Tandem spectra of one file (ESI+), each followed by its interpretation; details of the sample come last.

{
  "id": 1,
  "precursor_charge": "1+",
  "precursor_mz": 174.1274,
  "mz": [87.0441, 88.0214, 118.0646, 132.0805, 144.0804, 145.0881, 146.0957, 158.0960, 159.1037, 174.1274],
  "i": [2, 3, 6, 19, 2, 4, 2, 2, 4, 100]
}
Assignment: Neutral losses: C3H6 to 132.0805, C4H8 to 118.0646. Fragment formulas: 158.0960 C11H12N+, 132.0805 C9H10N+, 118.0646 C8H8N+. [M+H]+ of C12H15N; probably 2,2,4-Trimethyl-1,2-dihydroquinoline, CC1=CC(C)(C)Nc2ccccc21 or a near isomer. Likely class: Quinolines and derivatives. Estimated probability 0.72. Observed at 0.6 min. Energy setting: 30.
Candidates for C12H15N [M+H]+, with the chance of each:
0.43 2,2,4-Trimethyl-1,2-dihydroquinoline, CC1=CC(C)(C)Nc2ccccc21
0.57 other

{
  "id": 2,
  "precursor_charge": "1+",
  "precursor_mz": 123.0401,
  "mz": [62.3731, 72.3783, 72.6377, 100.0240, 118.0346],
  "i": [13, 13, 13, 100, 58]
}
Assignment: Reads as magnesium adduct ion (MgC4H7N2O+). A better scan would help confirm this. Estimated probability 0.88. Observed at 0.7 min. Energy setting: 30.

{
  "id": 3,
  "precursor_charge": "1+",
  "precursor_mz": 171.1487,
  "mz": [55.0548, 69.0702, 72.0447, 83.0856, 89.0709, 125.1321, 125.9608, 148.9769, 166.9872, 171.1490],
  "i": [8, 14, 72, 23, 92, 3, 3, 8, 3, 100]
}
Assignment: Likely formula C9H18N2O ([M+H]+, ion C9H19N2O+). Estimated probability 0.89. Observed at 0.5 min. Energy setting: 30.
Candidates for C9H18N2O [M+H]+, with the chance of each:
0.28 3-Cyclohexyl-1,1-dimethylurea, CN(C)C(=O)NC1CCCCC1
0.72 other

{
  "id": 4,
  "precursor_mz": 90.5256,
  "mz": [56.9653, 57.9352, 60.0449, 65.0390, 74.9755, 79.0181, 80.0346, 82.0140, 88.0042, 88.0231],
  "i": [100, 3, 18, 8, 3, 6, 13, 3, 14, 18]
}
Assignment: No confident match or formula. Observed at 0.7 min. Energy setting: 30.

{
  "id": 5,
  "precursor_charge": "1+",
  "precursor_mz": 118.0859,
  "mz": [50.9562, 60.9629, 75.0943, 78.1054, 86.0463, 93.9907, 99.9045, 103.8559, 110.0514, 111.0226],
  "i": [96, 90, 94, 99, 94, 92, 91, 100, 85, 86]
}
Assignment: Tentative composition C5H12NO2+. Some main peaks are unassigned, so the spectrum may be mixed. Observed at 0.5 min. Energy setting: 30.

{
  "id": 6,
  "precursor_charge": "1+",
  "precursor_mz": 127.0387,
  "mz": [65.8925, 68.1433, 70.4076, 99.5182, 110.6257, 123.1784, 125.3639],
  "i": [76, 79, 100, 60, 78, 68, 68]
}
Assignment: Tentative composition C6H7O3+. Another ion of the same compound would help confirm this. Some main peaks are unassigned, so the spectrum may be mixed. Observed at 0.6 min. Energy setting: 30.

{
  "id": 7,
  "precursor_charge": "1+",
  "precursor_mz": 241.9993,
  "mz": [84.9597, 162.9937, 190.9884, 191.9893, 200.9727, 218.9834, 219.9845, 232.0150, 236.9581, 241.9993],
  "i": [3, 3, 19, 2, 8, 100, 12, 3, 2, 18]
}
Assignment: Reads as inorganic or metal-containing ion. Estimated probability 0.80. Observed at 0.7 min. Energy setting: 30.

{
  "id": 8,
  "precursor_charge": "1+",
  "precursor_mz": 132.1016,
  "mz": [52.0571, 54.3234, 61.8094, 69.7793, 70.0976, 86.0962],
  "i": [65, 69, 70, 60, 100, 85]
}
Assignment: Neutral losses: CH2O2 to 86.0962. Likely formula C6H13NO2 ([M+H]+, ion C6H14NO2+). Some main peaks are unassigned, so the spectrum may be mixed. Observed at 0.6 min. Energy setting: 30.

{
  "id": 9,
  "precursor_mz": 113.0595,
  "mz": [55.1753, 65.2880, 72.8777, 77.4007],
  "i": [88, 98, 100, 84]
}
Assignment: Tentative composition C6H9O2+. Another ion of the same compound would help confirm this. Some main peaks are unassigned, so the spectrum may be mixed. Observed at 0.6 min. Energy setting: 30.

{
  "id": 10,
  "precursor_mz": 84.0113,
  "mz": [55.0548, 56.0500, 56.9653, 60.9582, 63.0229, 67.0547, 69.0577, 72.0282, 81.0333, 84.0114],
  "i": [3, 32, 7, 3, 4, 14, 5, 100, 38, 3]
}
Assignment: No annotation. The spectrum may be mixed. Observed at 0.7 min. Energy setting: 30.

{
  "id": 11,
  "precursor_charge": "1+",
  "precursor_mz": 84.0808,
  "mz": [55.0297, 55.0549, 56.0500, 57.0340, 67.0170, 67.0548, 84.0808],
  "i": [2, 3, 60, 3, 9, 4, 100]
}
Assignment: Neutral losses: C2H4 to 56.0500. Likely formula C5H9N ([M+H]+, ion C5H10N+). Estimated probability 0.86. Observed at 0.6 min. Energy setting: 30.
Candidates, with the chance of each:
0.08 Pentanenitrile, CCCCC#N as [M+H]+
0.03 Prolinol, OCC1CCCN1 as [M+H-H2O]+
0.89 other

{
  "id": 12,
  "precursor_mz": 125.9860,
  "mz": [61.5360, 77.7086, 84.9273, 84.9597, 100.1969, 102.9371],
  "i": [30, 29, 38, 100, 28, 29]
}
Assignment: Reads as calcium adduct ion (CaC3H4NO2+). A better scan would help confirm this. Estimated probability 0.88. Observed at 0.7 min. Energy setting: 30.

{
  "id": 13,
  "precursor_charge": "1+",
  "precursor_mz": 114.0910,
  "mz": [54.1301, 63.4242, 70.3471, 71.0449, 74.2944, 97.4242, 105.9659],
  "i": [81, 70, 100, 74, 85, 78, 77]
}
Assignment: Tentative composition C6H12NO+. A better scan would help confirm this. Some main peaks are unassigned, so the spectrum may be mixed. Observed at 0.5 min. Energy setting: 30.

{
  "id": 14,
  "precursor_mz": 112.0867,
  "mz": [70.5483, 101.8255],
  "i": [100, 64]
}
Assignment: Ion formula C5H10N3+; adduct and structure open. Another ion of the same compound would help confirm this. Some main peaks are unassigned, so the spectrum may be mixed. Observed at 0.6 min. Energy setting: 30.

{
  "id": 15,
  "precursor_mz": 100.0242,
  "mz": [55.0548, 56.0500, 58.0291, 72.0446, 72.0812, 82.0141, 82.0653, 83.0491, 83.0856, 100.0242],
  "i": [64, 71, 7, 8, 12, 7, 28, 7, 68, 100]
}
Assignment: Unknown. Observed at 0.7 min. Energy setting: 30.

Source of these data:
Instrument: Thermo Scientific Q Exactive Plus
